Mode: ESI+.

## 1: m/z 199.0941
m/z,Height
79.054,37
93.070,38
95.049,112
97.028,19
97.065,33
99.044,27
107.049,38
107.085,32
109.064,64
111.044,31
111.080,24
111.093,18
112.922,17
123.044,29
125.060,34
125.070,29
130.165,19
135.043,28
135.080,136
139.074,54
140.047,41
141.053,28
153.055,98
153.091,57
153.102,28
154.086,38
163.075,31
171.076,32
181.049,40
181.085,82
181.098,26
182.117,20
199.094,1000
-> Tentative composition C6H11N6O2+. This scan alone may not settle the call. Eluted at 0.5 min.

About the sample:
Study organism: Homo sapiens
Instrument: Q Exactive
Study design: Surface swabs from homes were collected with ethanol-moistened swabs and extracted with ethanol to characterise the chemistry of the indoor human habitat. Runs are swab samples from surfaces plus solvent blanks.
Setting: house
Material: surface swab
Extract: ethanol
Project: Homechem LCMS data
Keywords: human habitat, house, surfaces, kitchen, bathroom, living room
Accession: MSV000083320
